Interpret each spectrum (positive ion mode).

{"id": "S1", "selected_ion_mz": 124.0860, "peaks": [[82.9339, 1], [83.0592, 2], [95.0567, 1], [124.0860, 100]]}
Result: Best ion formula, uncertain: C6H10N3+. Retention 809 s.

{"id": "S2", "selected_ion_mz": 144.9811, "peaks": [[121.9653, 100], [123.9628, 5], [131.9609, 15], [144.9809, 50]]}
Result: Reads as inorganic or metal-containing ion. Confidence 0.80. Retention 690 s.

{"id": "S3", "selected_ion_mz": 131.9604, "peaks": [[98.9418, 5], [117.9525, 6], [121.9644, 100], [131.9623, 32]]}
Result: Reads as inorganic or metal-containing ion. A better scan would help confirm this. Confidence 0.77. Retention 702 s.

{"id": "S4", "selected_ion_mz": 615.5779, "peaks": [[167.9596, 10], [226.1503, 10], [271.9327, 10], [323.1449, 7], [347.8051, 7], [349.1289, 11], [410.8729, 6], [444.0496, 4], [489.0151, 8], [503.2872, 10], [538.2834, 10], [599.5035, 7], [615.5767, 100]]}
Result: Ion formula C38H76N2NaO2+; adduct and structure open. This ion alone may not settle the call. Retention 781 s.

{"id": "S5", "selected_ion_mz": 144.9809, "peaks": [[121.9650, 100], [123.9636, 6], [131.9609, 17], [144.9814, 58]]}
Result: Reads as inorganic or metal-containing ion. Confidence 0.80. Retention 850 s.

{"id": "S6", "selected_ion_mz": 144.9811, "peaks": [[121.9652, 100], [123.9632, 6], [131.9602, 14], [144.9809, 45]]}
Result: Reads as inorganic or metal-containing ion. Confidence 0.80. Retention 781 s.

{"id": "S7", "selected_ion_mz": 565.5678, "peaks": [[261.1041, 3], [273.0698, 4], [281.2954, 14, "C18H37N2+"], [282.2778, 62, "C18H36NO+"], [283.2828, 18], [299.3078, 21], [300.3152, 3], [309.3310, 13], [310.3091, 52, "C20H40NO+"], [311.3127, 13], [319.2142, 3], [327.3340, 15, "C20H43N2O+"], [328.3443, 9], [565.5668, 100, "C36H73N2O2+ (precursor)"]]}
Result: [M+H]+ of C36H72N2O2; probably N-[2-(hexadecanoylamino)ethyl]octadecanamide, CCCCCCCCCCCCCCCCCC(=O)NCCNC(=O)CCCCCCCCCCCCCCC or a near isomer. Likely class: Fatty Acyls. A better scan would help confirm this. Confidence 0.74. Retention 785 s.
Possible structures for C36H72N2O2 [M+H]+ (probability): N-[2-(hexadecanoylamino)ethyl]octadecanamide, CCCCCCCCCCCCCCCCCC(=O)NCCNC(=O)CCCCCCCCCCCCCCC 0.74; other 0.26

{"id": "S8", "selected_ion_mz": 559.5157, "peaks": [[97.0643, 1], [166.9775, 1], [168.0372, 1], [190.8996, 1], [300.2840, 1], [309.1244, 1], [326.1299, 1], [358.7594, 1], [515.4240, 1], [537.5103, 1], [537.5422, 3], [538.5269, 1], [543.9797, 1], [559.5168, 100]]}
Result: Ion formula C34H68N2NaO2+; adduct and structure open. This ion alone may not settle the call. Retention 853 s.

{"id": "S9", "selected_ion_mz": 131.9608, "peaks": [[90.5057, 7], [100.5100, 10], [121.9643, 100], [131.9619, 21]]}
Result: Reads as inorganic or metal-containing ion. A better scan would help confirm this. Confidence 0.71. Retention 755 s.

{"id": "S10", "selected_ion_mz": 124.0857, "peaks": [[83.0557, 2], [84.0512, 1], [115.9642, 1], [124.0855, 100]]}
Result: Best ion formula, uncertain: C6H10N3+. A better scan would help confirm this. Retention 840 s.

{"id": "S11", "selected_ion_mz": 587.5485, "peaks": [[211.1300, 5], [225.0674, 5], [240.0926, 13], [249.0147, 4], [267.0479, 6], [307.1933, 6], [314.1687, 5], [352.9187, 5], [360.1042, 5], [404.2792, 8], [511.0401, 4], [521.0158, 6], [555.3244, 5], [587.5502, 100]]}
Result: Ion formula C36H72N2NaO2+; adduct and structure open. This ion alone may not settle the call. Retention 784 s.

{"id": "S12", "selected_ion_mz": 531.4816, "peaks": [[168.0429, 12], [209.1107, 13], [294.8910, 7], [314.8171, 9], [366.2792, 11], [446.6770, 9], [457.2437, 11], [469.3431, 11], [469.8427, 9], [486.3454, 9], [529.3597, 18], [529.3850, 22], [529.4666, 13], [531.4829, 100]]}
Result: Ion formula C32H64N2NaO2+; adduct and structure open. This ion alone may not settle the call. Retention 800 s.

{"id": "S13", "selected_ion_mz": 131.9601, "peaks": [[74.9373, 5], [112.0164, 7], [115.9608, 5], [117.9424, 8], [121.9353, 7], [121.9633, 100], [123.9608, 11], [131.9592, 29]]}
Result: Reads as inorganic or metal-containing ion. A better scan would help confirm this. Confidence 0.75. Retention 845 s.

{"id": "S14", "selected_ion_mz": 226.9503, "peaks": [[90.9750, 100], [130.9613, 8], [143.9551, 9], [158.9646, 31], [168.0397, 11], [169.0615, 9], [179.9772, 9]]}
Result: Probably not a sample metabolite as such: salt cluster ion, C3HO4F3Na3+. A better scan would help confirm this. Confidence 0.95. Retention 871 s.

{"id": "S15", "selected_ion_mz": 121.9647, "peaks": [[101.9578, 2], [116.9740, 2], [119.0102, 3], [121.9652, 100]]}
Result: Reads as inorganic or metal-containing ion. A better scan would help confirm this. Confidence 0.63. Retention 745 s.

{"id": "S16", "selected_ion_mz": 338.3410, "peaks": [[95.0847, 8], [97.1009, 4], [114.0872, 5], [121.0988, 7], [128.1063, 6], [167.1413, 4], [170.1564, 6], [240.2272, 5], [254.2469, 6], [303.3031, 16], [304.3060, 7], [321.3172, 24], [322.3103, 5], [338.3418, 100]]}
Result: Ion formula C22H44NO+; adduct and structure open. Retention 683 s.

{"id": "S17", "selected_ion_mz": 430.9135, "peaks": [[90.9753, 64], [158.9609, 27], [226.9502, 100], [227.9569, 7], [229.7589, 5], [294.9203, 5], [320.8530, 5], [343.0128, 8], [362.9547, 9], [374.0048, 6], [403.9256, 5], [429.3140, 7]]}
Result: Reads as inorganic or metal-containing ion. Confidence 0.80. Retention 877 s.

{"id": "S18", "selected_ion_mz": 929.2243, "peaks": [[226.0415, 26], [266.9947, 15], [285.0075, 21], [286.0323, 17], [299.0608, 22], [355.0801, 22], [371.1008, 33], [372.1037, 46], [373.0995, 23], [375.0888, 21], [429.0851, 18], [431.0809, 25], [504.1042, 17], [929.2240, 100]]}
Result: Reads as siloxane background ion. A better scan would help confirm this. Confidence 0.93. Retention 846 s.

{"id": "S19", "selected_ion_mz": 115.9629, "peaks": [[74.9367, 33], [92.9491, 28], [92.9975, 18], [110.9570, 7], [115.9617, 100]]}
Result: Reads as inorganic or metal-containing ion. A better scan would help confirm this. Confidence 0.76. Retention 705 s.

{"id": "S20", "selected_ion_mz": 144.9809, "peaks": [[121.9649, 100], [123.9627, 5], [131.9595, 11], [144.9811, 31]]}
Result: Reads as inorganic or metal-containing ion. Confidence 0.80. Retention 659 s.

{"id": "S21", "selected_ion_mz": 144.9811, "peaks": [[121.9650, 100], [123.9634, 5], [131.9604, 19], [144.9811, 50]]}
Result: Reads as inorganic or metal-containing ion. Confidence 0.80. Retention 875 s.

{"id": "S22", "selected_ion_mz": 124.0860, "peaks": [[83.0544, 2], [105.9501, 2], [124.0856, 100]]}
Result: Best ion formula, uncertain: C6H10N3+. A better scan would help confirm this. Retention 744 s.

{"id": "S23", "selected_ion_mz": 593.5975, "peaks": [[137.0569, 5], [184.8738, 8], [203.1106, 8], [262.0371, 5], [307.0506, 6], [309.3292, 9], [310.3092, 100, "C20H40NO+"], [311.3164, 5], [312.3138, 6], [313.2684, 7], [327.3359, 16, "C20H43N2O+"], [393.3040, 6], [590.3893, 5], [593.6007, 21, "C38H77N2O2+ (precursor)"]]}
Result: Ion C38H77N2O2+, likely [M+H]+ of C38H76N2O2; structure open. A better scan would help confirm this. Confidence 0.75. Retention 782 s.
Possible structures for C38H76N2O2 [M+H]+ (probability): CCCCCCCCCCCCCCCCCC(=O)NCCNC(=O)CCCCCCCCCCCCCCCCC 0.40; CC(C)CCCCCCCCCCCCCCC(=O)NCCNC(=O)CCCCCCCCCCCCCCC(C)C 0.05; other 0.55

{"id": "S24", "selected_ion_mz": 537.5368, "peaks": [[281.2953, 19, "C18H37N2+"], [282.2787, 61, "C18H36NO+"], [283.2803, 10], [299.3062, 32, "C18H39N2O+"], [300.3055, 3], [537.5356, 100, "C34H69N2O2+ (precursor)"]]}
Result: [M+H]+ of C34H68N2O2; a weak lead is N-[2-(hexadecanoylamino)ethyl]hexadecanamide, CCCCCCCCCCCCCCCC(=O)NCCNC(=O)CCCCCCCCCCCCCCC or something close to it. Likely class: Fatty Acyls. Confidence 0.68. Retention 855 s.
Possible structures for C34H68N2O2 [M+H]+ (probability): N-[2-(hexadecanoylamino)ethyl]hexadecanamide, CCCCCCCCCCCCCCCC(=O)NCCNC(=O)CCCCCCCCCCCCCCC 0.68; other 0.32

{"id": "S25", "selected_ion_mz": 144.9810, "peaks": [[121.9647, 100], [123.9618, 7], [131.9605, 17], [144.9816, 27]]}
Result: Reads as inorganic or metal-containing ion. Confidence 0.80. Retention 755 s.

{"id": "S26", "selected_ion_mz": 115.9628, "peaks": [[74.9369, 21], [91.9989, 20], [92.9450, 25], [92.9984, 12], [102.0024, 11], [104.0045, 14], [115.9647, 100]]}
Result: Reads as inorganic or metal-containing ion. A better scan would help confirm this. Confidence 0.68. Retention 669 s.

{"id": "S27", "selected_ion_mz": 124.0861, "peaks": [[83.0605, 3, "C4H7N2+ (loss of C2H3N)"], [108.0472, 1], [115.9619, 2], [124.0859, 100, "C6H10N3+ (precursor)"]]}
Result: Best ion formula, uncertain: C6H10N3+. A better scan would help confirm this. Confidence 0.90. Retention 778 s.

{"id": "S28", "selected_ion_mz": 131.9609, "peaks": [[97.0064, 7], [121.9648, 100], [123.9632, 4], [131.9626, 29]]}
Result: Reads as inorganic or metal-containing ion. A better scan would help confirm this. Confidence 0.63. Retention 791 s.

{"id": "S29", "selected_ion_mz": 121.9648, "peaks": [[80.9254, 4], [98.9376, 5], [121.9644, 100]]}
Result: Reads as inorganic or metal-containing ion. Confidence 0.80. Retention 682 s.

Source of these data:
Species: Citrus sinensis
Instrument: maXis 4G
Study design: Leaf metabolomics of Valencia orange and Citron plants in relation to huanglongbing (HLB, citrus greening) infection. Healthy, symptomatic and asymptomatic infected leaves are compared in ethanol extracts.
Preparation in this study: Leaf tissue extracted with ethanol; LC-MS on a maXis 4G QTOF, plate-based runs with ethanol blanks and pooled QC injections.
Strain: Valencia orange
Material: leaf
Extract: ethanol
Title: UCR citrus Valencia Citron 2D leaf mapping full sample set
